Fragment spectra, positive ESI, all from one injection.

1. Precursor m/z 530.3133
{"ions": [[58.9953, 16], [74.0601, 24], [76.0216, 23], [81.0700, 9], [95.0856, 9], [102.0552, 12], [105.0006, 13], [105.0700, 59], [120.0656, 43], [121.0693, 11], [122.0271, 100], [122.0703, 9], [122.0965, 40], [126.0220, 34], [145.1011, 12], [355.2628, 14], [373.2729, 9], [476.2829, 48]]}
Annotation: Best ion formula, uncertain: C27H48NO7S+. A better scan would help confirm this. Confidence 0.64. RT 161 s.
Fragment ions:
58.9953: C2H3S+
74.0601: C3H8NO+
76.0216: C2H6NS+
81.0700: C6H9+
95.0856: C7H11+
102.0552: C4H8NO2+
105.0006: C3H5O2S+
105.0700: C8H9+
120.0656: C4H10NO3+
122.0271: C3H8NO2S+
122.0965: C8H12N+
126.0220: C2H8NO3S+
145.1011: C11H13+
355.2628: C24H35O2+
373.2729: C24H37O3+
476.2829: C27H42NO4S+ (loss of 3 H2O)

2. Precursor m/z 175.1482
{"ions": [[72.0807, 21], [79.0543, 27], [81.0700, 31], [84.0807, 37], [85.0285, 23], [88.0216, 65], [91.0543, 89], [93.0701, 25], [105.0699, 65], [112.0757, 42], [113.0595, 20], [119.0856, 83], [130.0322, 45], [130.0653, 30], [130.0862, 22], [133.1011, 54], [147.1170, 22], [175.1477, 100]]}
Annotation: Precursor loses C2H4 to 147.1170, C3H6 to 133.1011, C4H8 to 119.0856. Fragments with one fitting formula: 147.1170 C11H15+, 133.1011 C10H13+, 119.0856 C9H11+, 105.0699 C8H9+, 93.0701 C7H9+, 91.0543 C7H7+, 81.0700 C6H9+, 79.0543 C6H7+. Often a marker: 91.0543 (benzyl or tropylium); isomers are possible. RT 10 s.

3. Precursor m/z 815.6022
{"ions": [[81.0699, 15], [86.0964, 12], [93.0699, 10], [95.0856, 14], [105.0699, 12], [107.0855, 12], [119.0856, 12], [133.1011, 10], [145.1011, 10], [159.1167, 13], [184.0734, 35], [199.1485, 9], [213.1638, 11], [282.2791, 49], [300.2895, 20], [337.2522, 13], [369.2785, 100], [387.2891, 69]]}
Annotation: Fragments with one fitting formula: 159.1167 C12H15+, 145.1011 C11H13+, 133.1011 C10H13+, 119.0856 C9H11+, 107.0855 C8H11+, 105.0699 C8H9+, 95.0856 C7H11+, 93.0699 C7H9+, 86.0964 C5H12N+, 81.0699 C6H9+. RT 173 s.

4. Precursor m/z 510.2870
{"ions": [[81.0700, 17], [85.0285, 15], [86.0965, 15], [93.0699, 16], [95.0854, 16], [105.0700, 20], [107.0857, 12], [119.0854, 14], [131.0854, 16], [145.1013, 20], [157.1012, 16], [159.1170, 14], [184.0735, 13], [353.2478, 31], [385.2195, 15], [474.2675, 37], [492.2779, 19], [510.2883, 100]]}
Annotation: Precursor loses H2O to 492.2779, 2 H2O to 474.2675. Formula candidates: C27H44NO6S+ 0.72. If C27H44NO6S+: fragments: 492.2779 C27H42NO5S+, 474.2675 C27H40NO4S+, 385.2195 C24H33O2S+, 353.2478 C24H33O2+, 159.1170 C12H15+, 157.1012 C12H13+, 145.1013 C11H13+, 131.0854 C10H11+, 119.0854 C9H11+, 107.0857 C8H11+, 105.0700 C8H9+, 95.0854 C7H11+, 93.0699 C7H9+, 86.0965 C5H12N+, 85.0285 C4H5O2+, 81.0700 C6H9+. RT 156 s.

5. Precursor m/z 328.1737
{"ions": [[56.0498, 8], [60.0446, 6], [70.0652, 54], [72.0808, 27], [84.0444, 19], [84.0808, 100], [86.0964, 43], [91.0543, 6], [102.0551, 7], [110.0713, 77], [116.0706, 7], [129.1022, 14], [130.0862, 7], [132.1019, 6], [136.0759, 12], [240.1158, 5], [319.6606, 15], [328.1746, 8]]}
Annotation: Fragments with one fitting formula: 136.0759 C8H10NO+, 132.1019 C6H14NO2+, 130.0862 C6H12NO2+, 129.1022 C6H13N2O+, 116.0706 C5H10NO2+, 110.0713 C5H8N3+, 102.0551 C4H8NO2+, 91.0543 C7H7+, 86.0964 C5H12N+, 84.0808 C5H10N+, 84.0444 C4H6NO+, 72.0808 C4H10N+, 70.0652 C4H8N+, 60.0446 C2H6NO+, 56.0498 C3H6N+. Often a marker: 110.0713 (histidine immonium), 86.0964 (leucine or isoleucine immonium), 84.0808 (lysine or pipecolate immonium); isomers are possible. RT 71 s.

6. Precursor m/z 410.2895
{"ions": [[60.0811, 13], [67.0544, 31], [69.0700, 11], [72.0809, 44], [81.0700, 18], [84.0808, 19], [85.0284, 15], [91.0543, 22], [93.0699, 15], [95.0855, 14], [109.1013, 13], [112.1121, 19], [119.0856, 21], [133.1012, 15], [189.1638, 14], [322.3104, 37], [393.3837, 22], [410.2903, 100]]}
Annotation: Best ion formula, uncertain: C23H40NO5+. Confidence 0.58. RT 165 s.
Fragment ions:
60.0811: C3H10N+
67.0544: C5H7+
69.0700: C5H9+
72.0809: C4H10N+
81.0700: C6H9+
84.0808: C5H10N+
85.0284: C4H5O2+
91.0543: C7H7+
93.0699: C7H9+
95.0855: C7H11+
109.1013: C8H13+
112.1121: C7H14N+
119.0856: C9H11+
133.1012: C10H13+
189.1638: C14H21+
322.3104: C21H40NO+ (loss of C2O4)
410.2903: precursor

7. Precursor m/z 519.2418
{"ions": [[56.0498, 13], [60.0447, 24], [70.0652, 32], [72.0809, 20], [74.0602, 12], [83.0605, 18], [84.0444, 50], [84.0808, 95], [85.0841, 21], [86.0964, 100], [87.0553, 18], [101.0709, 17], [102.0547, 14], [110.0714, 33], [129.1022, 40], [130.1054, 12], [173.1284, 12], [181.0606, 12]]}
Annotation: Best ion formula, uncertain: C20H35N6O10+. This spectrum alone may not be enough to confirm it. Confidence 0.54. RT 60 s.
Fragment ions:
56.0498: C3H6N+
60.0447: C2H6NO+
70.0652: C4H8N+
72.0809: C4H10N+
74.0602: C3H8NO+
83.0605: C4H7N2+
84.0444: C4H6NO+
84.0808: C5H10N+
86.0964: C5H12N+
87.0553: C3H7N2O+
101.0709: C4H9N2O+
102.0547: C4H8NO2+
110.0714: C5H8N3+
129.1022: C6H13N2O+
173.1284: C8H17N2O2+
181.0606: C8H9N2O3+

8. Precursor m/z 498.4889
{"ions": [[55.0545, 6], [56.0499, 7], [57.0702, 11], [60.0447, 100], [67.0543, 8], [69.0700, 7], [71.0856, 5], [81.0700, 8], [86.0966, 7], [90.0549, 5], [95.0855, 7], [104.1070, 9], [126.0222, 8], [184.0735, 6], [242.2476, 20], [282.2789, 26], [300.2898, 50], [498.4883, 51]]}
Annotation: Formula candidates: C31H64NO3+ 0.77. If C31H64NO3+: main product ions: 300.2898 C18H38NO2+, 282.2789 C18H36NO+, 242.2476 C15H32NO+, 104.1070 C5H14NO+, 95.0855 C7H11+, 90.0549 C3H8NO2+, 86.0966 C5H12N+, 81.0700 C6H9+, 71.0856 C5H11+, 69.0700 C5H9+, 67.0543 C5H7+, 60.0447 C2H6NO+, 57.0702 C4H9+, 56.0499 C3H6N+, 55.0545 C4H7+. RT 227 s.

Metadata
Sample origin: Mus musculus
Acquired on: Q Exactive
Treatment: Trypanosoma cruzi infection
Material: small intestine tissue
Method: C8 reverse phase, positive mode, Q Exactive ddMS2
Setting: jejunum
Distance from anus: 25 cm
Time: 89 days post infection
Health: Chagas disease
Project: Mice GIMap Small-Intestine Positive
